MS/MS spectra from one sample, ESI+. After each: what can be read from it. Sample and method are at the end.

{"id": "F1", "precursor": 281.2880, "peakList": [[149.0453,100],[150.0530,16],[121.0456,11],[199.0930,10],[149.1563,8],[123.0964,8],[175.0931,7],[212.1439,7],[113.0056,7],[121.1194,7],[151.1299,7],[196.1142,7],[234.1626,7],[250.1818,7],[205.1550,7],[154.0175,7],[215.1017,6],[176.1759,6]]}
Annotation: No confident match or formula. Eluted at 491 s.

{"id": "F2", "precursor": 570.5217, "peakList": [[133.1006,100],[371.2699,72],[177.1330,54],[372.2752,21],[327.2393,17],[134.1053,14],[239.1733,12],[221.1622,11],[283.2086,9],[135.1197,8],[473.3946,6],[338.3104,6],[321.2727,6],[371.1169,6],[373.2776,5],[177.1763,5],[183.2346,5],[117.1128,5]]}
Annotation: Ion formula probably C38H68NO2+. Much of the strong signal is not assigned to this ion. Eluted at 494 s.

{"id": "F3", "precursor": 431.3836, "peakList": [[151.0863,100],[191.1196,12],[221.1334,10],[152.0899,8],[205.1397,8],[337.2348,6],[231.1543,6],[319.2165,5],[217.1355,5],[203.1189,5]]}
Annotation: Formula candidates: C24H51N2O4+ (36% of fragment height). Eluted at 501 s.

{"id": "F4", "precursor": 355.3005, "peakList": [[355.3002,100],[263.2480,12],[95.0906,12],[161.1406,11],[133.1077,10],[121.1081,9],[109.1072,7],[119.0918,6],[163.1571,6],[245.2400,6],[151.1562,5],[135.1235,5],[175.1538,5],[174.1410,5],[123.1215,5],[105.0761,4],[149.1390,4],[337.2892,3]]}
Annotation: Precursor loses H2O to 337.2892. Low-mass fragments fit 149.1390 C5H17N4O+. Eluted at 504 s.

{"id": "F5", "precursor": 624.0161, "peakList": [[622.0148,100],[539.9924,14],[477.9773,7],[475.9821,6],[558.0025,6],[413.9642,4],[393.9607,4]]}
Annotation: Likely inorganic or metal-containing ion. (p = 0.80). Eluted at 516 s.

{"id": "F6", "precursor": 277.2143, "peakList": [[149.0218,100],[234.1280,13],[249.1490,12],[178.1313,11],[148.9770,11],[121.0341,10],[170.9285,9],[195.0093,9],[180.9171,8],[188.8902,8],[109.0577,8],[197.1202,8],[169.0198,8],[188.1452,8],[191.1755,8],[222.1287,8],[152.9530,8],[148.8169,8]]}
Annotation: No annotation. Eluted at 520 s.

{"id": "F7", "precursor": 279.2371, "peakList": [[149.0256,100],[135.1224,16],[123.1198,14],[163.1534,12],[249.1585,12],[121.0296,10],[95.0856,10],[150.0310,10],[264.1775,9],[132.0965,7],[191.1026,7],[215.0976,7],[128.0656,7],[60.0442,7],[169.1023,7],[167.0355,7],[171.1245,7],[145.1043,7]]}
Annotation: Low-mass fragments fit 60.0442 C2H6NO+. Eluted at 523 s.

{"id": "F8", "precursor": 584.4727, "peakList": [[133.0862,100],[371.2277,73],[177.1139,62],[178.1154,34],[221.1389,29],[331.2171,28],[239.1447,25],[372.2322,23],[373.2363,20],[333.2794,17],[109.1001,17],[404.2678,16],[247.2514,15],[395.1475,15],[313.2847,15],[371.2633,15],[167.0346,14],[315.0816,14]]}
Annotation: Ion formula probably C30H66NO9+. Eluted at 537 s.

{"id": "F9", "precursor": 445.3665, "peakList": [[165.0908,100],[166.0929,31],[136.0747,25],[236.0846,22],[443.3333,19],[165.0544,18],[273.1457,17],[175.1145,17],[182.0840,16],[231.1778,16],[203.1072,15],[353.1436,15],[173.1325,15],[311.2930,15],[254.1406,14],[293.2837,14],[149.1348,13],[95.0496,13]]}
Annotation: Ion formula probably C29H49O3+. Much of the strong signal is not assigned to this ion. Eluted at 538 s.

{"id": "F10", "precursor": 416.2775, "peakList": [[136.0391,100,"C7H6NO2+"],[152.0329,70,"C7H6NO3+"],[154.0471,41],[414.3270,40],[204.0660,34,"C11H10NO3+"],[218.0787,34],[232.0961,21,"C13H14NO3+ (loss of C12H24O)"],[161.1310,20,"C12H17+"],[278.1348,20],[180.0297,19,"C8H6NO4+"],[236.0903,19,"C12H14NO4+ (loss of C13H24)"],[134.0225,19,"C7H4NO2+"],[264.1232,18,"C14H18NO4+ (loss of C11H20)"],[250.1063,16,"C13H16NO4+ (loss of C12H22)"],[176.0697,16,"C10H10NO2+"],[413.3192,15],[133.0996,15,"C10H13+"],[151.1483,15,"C11H19+"]]}
Annotation: Likely formula C25H37NO4 ([M+H]+, ion C25H38NO4+). Likely class: Benzene and substituted derivatives. (p = 0.90). Eluted at 563 s.

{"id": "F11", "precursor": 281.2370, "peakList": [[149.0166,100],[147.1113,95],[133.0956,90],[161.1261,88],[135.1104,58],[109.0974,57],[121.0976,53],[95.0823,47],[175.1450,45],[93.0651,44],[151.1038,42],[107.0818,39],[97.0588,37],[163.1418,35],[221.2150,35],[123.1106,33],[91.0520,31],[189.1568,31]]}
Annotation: Precursor loses C2H4O2 to 221.2150. Eluted at 571 s.

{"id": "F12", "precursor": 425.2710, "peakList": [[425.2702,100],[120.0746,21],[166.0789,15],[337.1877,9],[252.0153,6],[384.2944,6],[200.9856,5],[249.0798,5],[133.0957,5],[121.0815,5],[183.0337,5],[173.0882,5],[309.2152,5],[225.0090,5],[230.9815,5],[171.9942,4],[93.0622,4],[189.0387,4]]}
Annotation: Low-mass fragments fit 133.0957 C5H13N2O2+. Eluted at 581 s.

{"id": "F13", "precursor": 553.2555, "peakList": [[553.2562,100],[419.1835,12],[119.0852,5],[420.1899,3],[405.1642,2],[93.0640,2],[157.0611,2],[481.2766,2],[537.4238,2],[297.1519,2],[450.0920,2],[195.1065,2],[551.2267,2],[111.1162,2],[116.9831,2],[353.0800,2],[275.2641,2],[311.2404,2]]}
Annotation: Low-mass fragments fit 119.0852 C9H11+, 111.1162 C8H15+. Eluted at 592 s.

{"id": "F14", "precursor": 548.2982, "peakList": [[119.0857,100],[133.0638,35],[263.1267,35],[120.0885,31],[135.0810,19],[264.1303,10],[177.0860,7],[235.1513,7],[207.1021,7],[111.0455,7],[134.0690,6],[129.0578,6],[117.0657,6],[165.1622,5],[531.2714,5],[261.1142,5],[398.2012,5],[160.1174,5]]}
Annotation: Low-mass fragments fit 135.0810 C9H11O+, 119.0857 C9H11+. Eluted at 597 s.

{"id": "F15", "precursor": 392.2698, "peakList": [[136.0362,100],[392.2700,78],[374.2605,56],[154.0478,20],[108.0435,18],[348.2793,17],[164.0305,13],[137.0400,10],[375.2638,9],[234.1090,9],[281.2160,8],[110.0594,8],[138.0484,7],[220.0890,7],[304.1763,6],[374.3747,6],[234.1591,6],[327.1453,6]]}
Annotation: Precursor loses H2O to 374.2605, CO2 to 348.2793. Eluted at 598 s.

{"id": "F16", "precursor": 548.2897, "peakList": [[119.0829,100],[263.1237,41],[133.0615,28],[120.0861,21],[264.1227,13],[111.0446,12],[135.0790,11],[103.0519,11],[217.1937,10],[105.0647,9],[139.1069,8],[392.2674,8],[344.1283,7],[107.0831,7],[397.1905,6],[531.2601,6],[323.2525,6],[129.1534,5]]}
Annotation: Low-mass fragments fit 111.0446 C6H7O2+, 105.0647 C3H9N2O2+. Eluted at 599 s.

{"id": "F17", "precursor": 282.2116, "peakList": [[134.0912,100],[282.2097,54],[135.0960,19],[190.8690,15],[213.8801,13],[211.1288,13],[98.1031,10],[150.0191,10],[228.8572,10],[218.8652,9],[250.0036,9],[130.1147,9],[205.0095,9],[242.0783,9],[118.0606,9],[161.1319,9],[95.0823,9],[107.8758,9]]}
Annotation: No annotation. Eluted at 606 s.

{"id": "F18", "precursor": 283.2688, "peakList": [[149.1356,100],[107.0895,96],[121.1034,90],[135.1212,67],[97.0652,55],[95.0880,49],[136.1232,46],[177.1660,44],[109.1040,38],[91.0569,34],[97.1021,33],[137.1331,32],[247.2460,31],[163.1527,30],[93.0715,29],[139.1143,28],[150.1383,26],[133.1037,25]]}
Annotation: Precursor loses 2 H2O to 247.2460. Eluted at 630 s.

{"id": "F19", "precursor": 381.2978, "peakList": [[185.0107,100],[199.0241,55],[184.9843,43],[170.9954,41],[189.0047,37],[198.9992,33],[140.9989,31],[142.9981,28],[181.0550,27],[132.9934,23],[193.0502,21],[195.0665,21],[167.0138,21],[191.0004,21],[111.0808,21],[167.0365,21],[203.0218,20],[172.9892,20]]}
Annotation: Low-mass fragments fit 142.9981 C5H3O5+, 111.0808 C7H11O+. Eluted at 636 s.

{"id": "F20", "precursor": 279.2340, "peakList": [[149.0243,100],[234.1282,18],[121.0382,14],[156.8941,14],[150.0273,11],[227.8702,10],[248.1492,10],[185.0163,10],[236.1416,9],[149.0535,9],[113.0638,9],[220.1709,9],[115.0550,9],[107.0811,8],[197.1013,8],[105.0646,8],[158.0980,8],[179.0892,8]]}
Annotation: Unknown. Eluted at 643 s.

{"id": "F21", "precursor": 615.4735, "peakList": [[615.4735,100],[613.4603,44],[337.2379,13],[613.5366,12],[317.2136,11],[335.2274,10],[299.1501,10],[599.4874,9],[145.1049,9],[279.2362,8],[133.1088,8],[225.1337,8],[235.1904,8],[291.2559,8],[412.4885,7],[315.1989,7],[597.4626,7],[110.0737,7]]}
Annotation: Precursor loses H2O to 597.4626. Eluted at 649 s.

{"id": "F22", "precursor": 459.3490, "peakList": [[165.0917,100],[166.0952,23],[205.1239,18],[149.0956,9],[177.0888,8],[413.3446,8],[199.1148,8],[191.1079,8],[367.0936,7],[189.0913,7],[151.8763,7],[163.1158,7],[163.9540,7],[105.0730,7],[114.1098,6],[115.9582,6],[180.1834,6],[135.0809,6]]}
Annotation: Low-mass fragments fit 165.0917 C10H13O2+, 135.0809 C9H11O+. Eluted at 652 s.

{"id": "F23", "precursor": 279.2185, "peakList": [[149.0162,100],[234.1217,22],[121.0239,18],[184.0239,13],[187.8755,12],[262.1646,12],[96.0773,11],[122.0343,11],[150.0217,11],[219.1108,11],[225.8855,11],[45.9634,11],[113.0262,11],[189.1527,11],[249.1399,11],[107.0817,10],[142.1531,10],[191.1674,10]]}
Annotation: Not annotated. Eluted at 675 s.

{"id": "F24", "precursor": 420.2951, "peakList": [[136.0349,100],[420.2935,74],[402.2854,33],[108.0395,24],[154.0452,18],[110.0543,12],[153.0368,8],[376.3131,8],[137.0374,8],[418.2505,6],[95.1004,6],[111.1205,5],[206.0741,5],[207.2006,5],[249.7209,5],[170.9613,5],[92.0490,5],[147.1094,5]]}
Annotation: Precursor loses H2O to 402.2854. Formula candidates: C22H46NO2S2+ (50% of fragment height). Eluted at 677 s.

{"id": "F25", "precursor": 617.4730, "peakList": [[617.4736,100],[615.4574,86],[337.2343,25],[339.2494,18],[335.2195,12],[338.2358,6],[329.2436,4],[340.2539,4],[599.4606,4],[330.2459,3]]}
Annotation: Ion formula probably C36H66NaO6+. Eluted at 699 s.

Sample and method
Source: Homo sapiens
MS platform: maXis
Preparation in this study: C18 reversed-phase LC-MS/MS, positive polarity, maXis instrument.
Method: C18 LC-MS/MS, positive mode, maXis
Clinical group: inflammatory bowel disease
Material: stool
Title: IBD Biobank Stool Samples - C18-LC-MS/MS Positive Polarity
